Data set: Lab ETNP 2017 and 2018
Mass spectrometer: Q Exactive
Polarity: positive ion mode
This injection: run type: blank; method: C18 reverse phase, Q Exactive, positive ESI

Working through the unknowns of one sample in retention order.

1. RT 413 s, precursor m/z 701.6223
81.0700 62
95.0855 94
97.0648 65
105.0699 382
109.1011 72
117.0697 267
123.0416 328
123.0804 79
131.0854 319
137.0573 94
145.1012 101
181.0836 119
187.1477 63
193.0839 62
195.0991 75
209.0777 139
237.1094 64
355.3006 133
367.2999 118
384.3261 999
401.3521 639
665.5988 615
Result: Best ion formula, uncertain: C44H81N2O4+. Estimated probability 0.67.
Peak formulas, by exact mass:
81.0700 C6H9+
95.0855 C7H11+
97.0648 C6H9O+
105.0699 C8H9+
109.1011 C8H13+
117.0697 C9H9+
131.0854 C10H11+
145.1012 C11H13+
187.1477 C14H19+
355.3006 C25H39O+
367.2999 C26H39O+
384.3261 C26H42NO+
401.3521 C26H45N2O+
665.5988 C44H77N2O2+ loss of 2 H2O
Structure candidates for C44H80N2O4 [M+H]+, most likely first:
0.53 CCCCCCC(O)CCCCCCCCCCC(=O)NCc1cccc(CNC(=O)CCCCCCCCCCC(O)CCCCCC)c1
0.47 something else

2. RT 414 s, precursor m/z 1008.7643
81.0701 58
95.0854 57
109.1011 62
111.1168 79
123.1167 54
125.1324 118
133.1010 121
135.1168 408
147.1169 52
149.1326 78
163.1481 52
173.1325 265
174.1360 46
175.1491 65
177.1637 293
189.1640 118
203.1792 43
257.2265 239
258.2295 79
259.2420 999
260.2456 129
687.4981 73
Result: Low-mass fragments fit 173.1325 C13H17+, 163.1481 C12H19+, 149.1326 C11H17+, 147.1169 C11H15+, 135.1168 C10H15+, 133.1010 C10H13+, 125.1324 C9H17+, 123.1167 C9H15+, 111.1168 C8H15+, 109.1011 C8H13+, 95.0854 C7H11+, 81.0701 C6H9+.

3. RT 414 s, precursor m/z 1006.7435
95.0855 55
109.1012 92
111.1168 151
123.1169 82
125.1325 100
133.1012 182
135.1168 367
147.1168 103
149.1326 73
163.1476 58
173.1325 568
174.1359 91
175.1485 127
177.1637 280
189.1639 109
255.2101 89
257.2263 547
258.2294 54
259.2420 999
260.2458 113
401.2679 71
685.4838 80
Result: Low-mass fragments fit 173.1325 C13H17+, 163.1476 C12H19+, 149.1326 C11H17+, 147.1168 C11H15+, 135.1168 C10H15+, 133.1012 C10H13+, 125.1325 C9H17+, 123.1169 C9H15+, 111.1168 C8H15+, 109.1012 C8H13+, 95.0855 C7H11+.

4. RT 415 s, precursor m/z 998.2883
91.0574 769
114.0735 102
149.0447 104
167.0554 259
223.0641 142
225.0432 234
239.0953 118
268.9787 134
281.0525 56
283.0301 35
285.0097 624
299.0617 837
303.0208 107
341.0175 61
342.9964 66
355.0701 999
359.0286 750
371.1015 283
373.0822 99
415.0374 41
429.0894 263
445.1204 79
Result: Reads as siloxane background ion. Estimated probability 0.95.

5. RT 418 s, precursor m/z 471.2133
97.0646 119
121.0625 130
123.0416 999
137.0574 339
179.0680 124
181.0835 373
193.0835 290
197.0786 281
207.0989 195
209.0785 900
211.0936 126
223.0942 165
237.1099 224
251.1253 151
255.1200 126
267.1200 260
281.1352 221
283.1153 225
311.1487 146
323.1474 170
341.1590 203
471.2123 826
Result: Low-mass fragments fit 97.0646 C6H9O+.

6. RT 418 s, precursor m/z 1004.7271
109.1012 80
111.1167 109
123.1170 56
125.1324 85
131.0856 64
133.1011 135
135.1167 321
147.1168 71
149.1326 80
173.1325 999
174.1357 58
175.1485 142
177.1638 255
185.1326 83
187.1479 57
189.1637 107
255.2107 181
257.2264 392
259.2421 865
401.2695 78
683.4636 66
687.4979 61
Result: Low-mass fragments fit 173.1325 C13H17+, 149.1326 C11H17+, 147.1168 C11H15+, 135.1167 C10H15+, 133.1011 C10H13+, 131.0856 C10H11+, 125.1324 C9H17+, 123.1170 C9H15+, 111.1167 C8H15+, 109.1012 C8H13+.

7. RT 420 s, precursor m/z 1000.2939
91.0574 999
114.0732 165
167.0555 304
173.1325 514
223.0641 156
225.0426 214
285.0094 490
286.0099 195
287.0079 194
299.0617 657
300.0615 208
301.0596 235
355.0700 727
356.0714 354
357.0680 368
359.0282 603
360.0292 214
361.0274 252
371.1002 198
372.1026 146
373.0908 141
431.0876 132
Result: Reads as siloxane background ion. Estimated probability 0.95.

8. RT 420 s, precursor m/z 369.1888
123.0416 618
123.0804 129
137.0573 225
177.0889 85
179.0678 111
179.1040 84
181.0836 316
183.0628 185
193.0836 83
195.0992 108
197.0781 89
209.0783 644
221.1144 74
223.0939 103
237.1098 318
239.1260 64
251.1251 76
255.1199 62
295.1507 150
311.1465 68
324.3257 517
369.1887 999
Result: Ion C17H30NaO7+, likely [M+Na]+ of C17H30O7; structure open. Estimated probability 0.85.
Peak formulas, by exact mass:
123.0416 C5H8NaO2+
137.0573 C6H10NaO2+
177.0889 C9H14NaO2+
179.0678 C8H12NaO3+
179.1040 C9H16NaO2+
181.0836 C8H14NaO3+
183.0628 C7H12NaO4+
193.0836 C9H14NaO3+
195.0992 C9H16NaO3+
197.0781 C8H14NaO4+
209.0783 C9H14NaO4+
221.1144 C11H18NaO3+
223.0939 C10H16NaO4+
237.1098 C11H18NaO4+
239.1260 C11H20NaO4+
251.1251 C12H20NaO4+
255.1199 C11H20NaO5+
295.1507 C14H24NaO5+ loss of C3H6O2
311.1465 C14H24NaO6+ loss of C3H6O
369.1887 C17H30NaO7+ precursor

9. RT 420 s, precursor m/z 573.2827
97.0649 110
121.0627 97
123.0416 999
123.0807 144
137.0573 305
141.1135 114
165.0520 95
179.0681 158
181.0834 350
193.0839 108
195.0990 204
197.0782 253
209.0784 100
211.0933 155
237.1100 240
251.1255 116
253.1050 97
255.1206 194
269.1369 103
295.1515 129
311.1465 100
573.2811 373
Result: Low-mass fragments fit 141.1135 C6H13N4+, 97.0649 C6H9O+. Ranked ion formulas (unconfirmed): C33H42NaO7+ 0.21.

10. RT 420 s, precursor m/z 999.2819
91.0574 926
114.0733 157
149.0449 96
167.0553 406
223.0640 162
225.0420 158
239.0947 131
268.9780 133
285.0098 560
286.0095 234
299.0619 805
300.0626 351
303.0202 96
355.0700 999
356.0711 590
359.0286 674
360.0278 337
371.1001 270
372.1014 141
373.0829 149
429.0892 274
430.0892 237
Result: Reads as siloxane background ion. Estimated probability 0.95.

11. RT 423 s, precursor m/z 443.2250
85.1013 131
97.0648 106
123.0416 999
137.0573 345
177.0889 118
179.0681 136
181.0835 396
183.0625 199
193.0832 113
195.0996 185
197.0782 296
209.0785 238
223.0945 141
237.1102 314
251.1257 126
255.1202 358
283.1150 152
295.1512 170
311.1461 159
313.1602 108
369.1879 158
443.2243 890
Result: Ion C20H36NaO9+, likely [M+Na]+ of C20H36O9; structure open. Estimated probability 0.72.
Peak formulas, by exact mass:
85.1013 C6H13+
97.0648 C6H9O+
123.0416 C5H8NaO2+
137.0573 C6H10NaO2+
177.0889 C9H14NaO2+
179.0681 C8H12NaO3+
181.0835 C8H14NaO3+
183.0625 C7H12NaO4+
193.0832 C9H14NaO3+
195.0996 C9H16NaO3+
197.0782 C8H14NaO4+
209.0785 C9H14NaO4+
223.0945 C10H16NaO4+
237.1102 C11H18NaO4+
251.1257 C12H20NaO4+
255.1202 C11H20NaO5+
283.1150 C12H20NaO6+
295.1512 C14H24NaO5+
311.1461 C14H24NaO6+
369.1879 C17H30NaO7+ loss of C3H6O2
443.2243 C20H36NaO9+ precursor

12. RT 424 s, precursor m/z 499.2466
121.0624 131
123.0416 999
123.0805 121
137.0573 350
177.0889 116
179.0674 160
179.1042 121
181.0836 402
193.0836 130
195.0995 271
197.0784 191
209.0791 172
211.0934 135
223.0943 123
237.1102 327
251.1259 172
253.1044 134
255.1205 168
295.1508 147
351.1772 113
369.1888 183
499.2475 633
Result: Unknown.

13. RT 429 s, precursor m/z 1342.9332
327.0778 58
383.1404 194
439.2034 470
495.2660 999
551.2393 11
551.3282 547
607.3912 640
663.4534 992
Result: Composition C84H130NO8P2+; not identified further. Another ion of the same compound would help confirm this. Some main peaks are unassigned, so the spectrum may be mixed.

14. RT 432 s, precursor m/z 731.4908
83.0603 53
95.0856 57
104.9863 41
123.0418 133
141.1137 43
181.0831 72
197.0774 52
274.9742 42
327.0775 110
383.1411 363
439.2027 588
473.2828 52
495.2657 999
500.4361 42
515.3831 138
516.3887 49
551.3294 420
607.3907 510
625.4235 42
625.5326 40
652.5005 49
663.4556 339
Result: Low-mass fragments fit 95.0856 C7H11+, 83.0603 C4H7N2+. Ranked ion formulas (unconfirmed): C35H67N6O10+ 0.09.

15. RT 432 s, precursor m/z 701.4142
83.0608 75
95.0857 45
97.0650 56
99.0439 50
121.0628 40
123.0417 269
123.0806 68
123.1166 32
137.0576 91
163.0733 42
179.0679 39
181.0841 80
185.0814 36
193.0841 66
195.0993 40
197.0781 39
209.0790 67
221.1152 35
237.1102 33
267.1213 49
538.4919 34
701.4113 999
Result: Low-mass fragments fit 123.1166 C9H15+, 99.0439 C5H7O2+, 97.0650 C6H9O+, 95.0857 C7H11+, 83.0608 C4H7N2+. Ranked ion formulas (unconfirmed): C40H58N2NaO7+ 0.09.

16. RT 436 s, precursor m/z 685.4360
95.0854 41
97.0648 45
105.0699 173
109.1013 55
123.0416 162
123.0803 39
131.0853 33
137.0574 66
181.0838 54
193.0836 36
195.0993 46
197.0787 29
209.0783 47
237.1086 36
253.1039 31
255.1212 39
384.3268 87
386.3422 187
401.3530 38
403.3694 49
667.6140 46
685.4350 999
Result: Composition C42H63NaO4P+; not identified further. Another ion of the same compound would help confirm this.

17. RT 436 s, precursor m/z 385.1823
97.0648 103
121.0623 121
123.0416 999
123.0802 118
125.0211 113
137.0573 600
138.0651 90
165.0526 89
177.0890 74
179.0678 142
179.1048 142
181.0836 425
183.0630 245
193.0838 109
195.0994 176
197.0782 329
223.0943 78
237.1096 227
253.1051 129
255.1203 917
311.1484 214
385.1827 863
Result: Best ion formula, uncertain: C17H30NaO8+. Estimated probability 0.60.
Peak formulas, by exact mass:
97.0648 C6H9O+
121.0623 C6H10NaO+
123.0416 C5H8NaO2+
125.0211 C4H6NaO3+
137.0573 C6H10NaO2+
165.0526 C7H10NaO3+
177.0890 C9H14NaO2+
179.0678 C8H12NaO3+
179.1048 C9H16NaO2+
181.0836 C8H14NaO3+
183.0630 C7H12NaO4+
193.0838 C9H14NaO3+
195.0994 C9H16NaO3+
197.0782 C8H14NaO4+
223.0943 C10H16NaO4+
237.1096 C11H18NaO4+
253.1051 C11H18NaO5+
255.1203 C11H20NaO5+
311.1484 C16H23O6+ loss of CH7NaO2
385.1827 C17H30NaO8+ precursor

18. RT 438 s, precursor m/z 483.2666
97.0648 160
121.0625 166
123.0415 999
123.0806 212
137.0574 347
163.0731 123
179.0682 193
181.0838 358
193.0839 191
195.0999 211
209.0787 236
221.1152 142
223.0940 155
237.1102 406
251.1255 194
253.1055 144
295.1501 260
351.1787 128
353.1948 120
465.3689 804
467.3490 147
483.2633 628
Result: Low-mass fragments fit 97.0648 C6H9O+.

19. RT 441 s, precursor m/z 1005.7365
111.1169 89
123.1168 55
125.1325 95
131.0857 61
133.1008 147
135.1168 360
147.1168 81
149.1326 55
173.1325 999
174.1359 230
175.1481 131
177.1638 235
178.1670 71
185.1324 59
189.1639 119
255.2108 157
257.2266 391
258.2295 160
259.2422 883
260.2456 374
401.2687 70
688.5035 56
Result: Low-mass fragments fit 173.1325 C13H17+, 149.1326 C11H17+, 147.1168 C11H15+, 135.1168 C10H15+, 133.1008 C10H13+, 131.0857 C10H11+, 125.1325 C9H17+, 123.1168 C9H15+, 111.1169 C8H15+.

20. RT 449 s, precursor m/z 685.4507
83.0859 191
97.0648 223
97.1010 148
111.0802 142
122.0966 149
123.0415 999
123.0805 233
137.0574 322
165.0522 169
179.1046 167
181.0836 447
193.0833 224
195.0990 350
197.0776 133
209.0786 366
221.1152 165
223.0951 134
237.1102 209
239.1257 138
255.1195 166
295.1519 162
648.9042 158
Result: Low-mass fragments fit 122.0966 C8H12N+, 111.0802 C7H11O+, 97.1010 C7H13+, 97.0648 C6H9O+, 83.0859 C6H11+.

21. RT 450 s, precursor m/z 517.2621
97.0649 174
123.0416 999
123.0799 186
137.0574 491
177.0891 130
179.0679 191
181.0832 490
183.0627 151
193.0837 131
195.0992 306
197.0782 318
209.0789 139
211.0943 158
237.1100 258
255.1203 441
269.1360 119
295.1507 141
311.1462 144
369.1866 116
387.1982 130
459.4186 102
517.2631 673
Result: Low-mass fragments fit 97.0649 C6H9O+. Ranked ion formulas (unconfirmed): C23H42NaO11+ 0.28.

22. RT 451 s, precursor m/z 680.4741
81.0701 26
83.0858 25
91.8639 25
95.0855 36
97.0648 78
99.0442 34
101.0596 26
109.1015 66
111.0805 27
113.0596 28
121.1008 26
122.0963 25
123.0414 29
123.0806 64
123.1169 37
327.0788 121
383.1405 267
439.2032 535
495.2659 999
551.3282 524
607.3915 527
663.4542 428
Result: Low-mass fragments fit 109.1015 C8H13+, 97.0648 C6H9O+.
